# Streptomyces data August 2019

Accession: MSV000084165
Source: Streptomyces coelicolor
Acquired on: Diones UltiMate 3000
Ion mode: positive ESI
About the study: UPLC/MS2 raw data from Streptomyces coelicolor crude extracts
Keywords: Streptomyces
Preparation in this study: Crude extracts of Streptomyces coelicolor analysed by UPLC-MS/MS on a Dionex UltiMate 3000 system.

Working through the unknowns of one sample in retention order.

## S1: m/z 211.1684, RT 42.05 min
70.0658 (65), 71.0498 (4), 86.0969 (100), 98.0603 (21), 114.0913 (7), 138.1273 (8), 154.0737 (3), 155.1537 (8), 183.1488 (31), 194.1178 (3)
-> Fragments with one fitting formula: 155.1537 C9H19N2+, 138.1273 C9H16N+.

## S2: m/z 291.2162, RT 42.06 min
51.9049 (4), 57.0343 (100, C3H5O+), 59.0499 (22, C3H7O+), 81.0699 (5, C6H9+), 99.0805 (7, C6H11O+), 146.0595 (35), 174.0549 (6), 190.8608 (6), 235.0807 (12), 245.0448 (8)
-> Likely formula C15H30O5 ([M+H]+, ion C15H31O5+). This scan alone may not settle the call.
Chance of each structure: C=CCOCC(C)OCC(C)OCC(C)OCC(C)O as [M+H]+, p=0.28 | 2-[2-[2-(2-prop-2-enoxypropoxy)propoxy]propoxy]propan-1-ol, C=CCOC(C)COC(C)COC(C)COC(C)CO as [M+H]+, p=0.09 | PPG (5), CC(O)COC(C)COC(C)COC(C)COC(C)CO as [M+H-H2O]+, p=0.06 | other, p=0.57

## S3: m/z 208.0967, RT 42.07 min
120.0807 (100, C8H10N+ (loss of C3H4O3)), 136.0755 (3), 148.0751 (3), 149.0595 (2), 162.0910 (13, C10H12NO+ (loss of CH2O2)), 166.0857 (37, C9H12NO2+ (loss of C2H2O)), 190.1215 (2)
-> Tentatively N-acetylphenylalanine, CC(=O)NC(Cc1ccccc1)C(=O)O (C11H13NO3, [M+H]+). Likely class: Carboxylic acids and derivatives.
Chance of each structure for C11H13NO3 [M+H]+: N-acetylphenylalanine, CC(=O)NC(Cc1ccccc1)C(=O)O, p=0.61 | other, p=0.39
